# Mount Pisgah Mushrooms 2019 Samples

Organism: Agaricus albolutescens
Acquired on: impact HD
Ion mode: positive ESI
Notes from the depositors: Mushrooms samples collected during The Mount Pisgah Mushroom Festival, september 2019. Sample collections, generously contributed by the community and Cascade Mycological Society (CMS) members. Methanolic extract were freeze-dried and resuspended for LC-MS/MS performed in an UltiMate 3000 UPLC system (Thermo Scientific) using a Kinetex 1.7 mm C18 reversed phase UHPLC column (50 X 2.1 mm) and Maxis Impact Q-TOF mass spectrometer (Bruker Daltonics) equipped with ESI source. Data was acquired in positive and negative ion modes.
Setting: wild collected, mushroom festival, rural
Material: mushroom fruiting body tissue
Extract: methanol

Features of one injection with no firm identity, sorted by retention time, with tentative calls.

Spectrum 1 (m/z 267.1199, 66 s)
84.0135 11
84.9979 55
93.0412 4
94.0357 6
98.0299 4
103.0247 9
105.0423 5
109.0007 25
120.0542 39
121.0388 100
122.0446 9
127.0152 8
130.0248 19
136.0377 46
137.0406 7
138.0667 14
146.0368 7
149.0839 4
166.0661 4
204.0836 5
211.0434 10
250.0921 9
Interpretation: Ranked ion formulas (unconfirmed): C10H23N2O2S2+, score 0.14.

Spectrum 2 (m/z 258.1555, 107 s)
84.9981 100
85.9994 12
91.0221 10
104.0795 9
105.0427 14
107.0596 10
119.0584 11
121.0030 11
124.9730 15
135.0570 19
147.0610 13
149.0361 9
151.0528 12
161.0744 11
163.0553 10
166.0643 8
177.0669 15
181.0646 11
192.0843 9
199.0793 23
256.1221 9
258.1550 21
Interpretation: Small ions: 107.0596 C6H7N2+.

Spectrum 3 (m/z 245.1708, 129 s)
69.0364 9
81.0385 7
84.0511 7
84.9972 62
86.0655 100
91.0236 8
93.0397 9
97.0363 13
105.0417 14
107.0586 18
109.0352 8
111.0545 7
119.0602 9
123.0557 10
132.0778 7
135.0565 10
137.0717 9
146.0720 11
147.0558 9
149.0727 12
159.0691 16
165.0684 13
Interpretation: No confident match or formula.

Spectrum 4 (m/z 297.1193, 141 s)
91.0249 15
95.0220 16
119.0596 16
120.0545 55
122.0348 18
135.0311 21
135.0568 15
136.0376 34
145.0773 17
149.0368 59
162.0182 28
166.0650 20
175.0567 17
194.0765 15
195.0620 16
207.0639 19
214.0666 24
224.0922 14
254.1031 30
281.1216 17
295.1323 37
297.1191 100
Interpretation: Small ions: 122.0348 C5H4N3O+, 119.0596 C7H7N2+.

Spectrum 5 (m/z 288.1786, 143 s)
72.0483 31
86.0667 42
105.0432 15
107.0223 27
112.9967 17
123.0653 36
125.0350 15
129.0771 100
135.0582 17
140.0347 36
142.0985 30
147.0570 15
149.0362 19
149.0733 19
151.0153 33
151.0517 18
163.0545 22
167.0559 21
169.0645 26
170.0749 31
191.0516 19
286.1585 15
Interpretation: Not annotated.

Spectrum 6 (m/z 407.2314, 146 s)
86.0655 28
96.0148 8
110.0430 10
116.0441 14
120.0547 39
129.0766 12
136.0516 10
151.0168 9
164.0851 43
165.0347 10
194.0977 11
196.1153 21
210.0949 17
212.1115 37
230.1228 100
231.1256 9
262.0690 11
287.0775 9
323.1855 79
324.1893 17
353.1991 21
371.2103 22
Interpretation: Precursor loses 2 H2O to 371.2103, 3 H2O to 353.1991.

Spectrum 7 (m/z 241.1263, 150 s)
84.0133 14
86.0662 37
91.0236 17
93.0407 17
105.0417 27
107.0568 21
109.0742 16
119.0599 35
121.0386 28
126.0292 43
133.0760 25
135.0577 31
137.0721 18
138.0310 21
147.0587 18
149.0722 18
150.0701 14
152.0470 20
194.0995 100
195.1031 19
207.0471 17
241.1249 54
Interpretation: No annotation.

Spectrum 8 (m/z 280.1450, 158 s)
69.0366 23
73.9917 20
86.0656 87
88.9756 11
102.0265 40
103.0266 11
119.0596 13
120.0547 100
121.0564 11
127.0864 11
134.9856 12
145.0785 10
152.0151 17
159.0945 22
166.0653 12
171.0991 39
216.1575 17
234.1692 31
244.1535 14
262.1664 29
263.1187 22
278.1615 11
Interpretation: Precursor loses NH3 to 263.1187. Small ions: 119.0596 C7H7N2+.

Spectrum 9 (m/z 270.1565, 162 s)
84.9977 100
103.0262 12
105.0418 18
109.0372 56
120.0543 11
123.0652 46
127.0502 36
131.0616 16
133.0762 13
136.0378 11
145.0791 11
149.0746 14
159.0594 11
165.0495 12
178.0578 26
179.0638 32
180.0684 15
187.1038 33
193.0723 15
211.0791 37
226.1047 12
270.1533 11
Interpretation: Small ions: 127.0502 C5H7N2O2+.

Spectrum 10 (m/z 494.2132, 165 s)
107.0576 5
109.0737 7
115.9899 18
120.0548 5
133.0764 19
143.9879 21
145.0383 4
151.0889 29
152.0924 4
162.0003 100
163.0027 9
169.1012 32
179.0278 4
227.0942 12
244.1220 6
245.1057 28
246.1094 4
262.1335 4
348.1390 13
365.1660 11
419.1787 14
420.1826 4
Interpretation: Precursor loses C2H5NO2 to 419.1787. Small ions: 169.1012 C13H13+, 120.0548 C6H6N3+.

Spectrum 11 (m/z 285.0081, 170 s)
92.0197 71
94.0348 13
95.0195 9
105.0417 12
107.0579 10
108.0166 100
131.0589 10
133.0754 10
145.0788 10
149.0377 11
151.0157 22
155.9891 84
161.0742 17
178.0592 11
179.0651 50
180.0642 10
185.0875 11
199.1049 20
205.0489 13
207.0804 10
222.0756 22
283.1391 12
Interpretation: Not annotated.

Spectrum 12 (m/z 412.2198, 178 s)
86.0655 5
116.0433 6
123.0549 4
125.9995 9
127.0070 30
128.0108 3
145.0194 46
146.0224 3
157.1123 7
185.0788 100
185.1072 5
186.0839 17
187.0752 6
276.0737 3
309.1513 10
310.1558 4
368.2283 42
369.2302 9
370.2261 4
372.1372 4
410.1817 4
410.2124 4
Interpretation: Tentative composition C27H27FN3+. Much of the strong signal is not assigned to this ion.

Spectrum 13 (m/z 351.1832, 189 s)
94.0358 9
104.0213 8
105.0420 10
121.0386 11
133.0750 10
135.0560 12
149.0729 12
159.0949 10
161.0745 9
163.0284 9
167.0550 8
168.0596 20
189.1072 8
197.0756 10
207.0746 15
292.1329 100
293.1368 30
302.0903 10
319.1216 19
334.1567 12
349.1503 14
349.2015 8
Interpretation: Precursor loses NH3 to 334.1567.

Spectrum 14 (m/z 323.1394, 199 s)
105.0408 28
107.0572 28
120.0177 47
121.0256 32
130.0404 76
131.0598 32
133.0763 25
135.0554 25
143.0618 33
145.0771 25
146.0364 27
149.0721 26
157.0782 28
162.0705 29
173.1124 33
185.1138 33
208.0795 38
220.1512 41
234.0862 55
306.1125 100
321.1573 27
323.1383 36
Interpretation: Precursor loses NH3 to 306.1125. Small ions: 131.0598 C8H7N2+.

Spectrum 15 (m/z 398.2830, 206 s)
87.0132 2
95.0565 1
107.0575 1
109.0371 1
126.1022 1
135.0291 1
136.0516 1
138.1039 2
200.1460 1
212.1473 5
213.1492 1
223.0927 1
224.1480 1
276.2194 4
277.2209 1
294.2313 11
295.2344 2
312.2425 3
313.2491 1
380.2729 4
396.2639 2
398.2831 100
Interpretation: Ranked ion formulas (unconfirmed): C21H40N3O2S+, score 0.46. Precursor loses H2O to 380.2729. Small ions: 126.1022 C6H12N3+.

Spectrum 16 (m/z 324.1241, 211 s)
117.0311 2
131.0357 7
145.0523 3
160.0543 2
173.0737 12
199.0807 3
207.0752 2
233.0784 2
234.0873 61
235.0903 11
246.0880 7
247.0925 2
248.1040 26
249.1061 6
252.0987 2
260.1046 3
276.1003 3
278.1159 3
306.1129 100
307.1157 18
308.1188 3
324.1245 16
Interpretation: Ion formula C19H18NO4+; adduct and structure open.

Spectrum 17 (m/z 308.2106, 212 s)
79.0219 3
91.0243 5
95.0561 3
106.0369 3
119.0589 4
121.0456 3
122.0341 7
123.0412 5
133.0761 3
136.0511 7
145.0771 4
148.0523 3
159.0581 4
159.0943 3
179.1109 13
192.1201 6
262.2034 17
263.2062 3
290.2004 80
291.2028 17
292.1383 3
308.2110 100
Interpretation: Ranked ion formulas (unconfirmed): C13H31N3O3P+, score 0.16. Precursor loses H2O to 290.2004, CH2O2 to 262.2034.

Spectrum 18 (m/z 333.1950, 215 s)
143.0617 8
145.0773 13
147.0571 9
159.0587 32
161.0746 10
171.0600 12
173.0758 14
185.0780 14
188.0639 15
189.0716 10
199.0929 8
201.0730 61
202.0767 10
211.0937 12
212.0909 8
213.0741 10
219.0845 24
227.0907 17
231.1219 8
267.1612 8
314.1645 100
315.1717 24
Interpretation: Unknown.

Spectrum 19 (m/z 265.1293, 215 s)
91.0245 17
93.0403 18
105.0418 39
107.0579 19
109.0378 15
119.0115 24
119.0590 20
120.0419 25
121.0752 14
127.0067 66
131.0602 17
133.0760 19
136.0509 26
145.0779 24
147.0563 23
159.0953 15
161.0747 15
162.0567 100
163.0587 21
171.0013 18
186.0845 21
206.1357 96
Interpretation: Tentative composition C12H17N4O3+. A better scan would help confirm this. Much of the strong signal is not assigned to this ion.

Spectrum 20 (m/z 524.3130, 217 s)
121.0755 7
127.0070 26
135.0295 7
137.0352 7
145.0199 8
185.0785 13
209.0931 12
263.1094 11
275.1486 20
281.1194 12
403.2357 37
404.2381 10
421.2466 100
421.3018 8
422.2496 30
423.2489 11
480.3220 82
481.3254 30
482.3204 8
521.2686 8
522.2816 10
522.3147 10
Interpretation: Precursor loses CO2 to 480.3220. Small ions: 121.0755 C7H9N2+.

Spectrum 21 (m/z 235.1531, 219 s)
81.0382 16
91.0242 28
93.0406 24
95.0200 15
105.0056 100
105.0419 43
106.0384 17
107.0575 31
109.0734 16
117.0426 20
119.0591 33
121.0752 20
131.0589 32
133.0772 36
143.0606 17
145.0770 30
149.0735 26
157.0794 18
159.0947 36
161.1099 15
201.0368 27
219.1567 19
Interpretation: Small ions: 121.0752 C7H9N2+.

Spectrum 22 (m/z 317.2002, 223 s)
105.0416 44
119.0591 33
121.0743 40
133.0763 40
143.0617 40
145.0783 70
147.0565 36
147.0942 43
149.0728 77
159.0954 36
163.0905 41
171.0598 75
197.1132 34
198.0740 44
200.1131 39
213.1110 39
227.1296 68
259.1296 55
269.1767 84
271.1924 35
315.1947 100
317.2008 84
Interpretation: Not annotated.
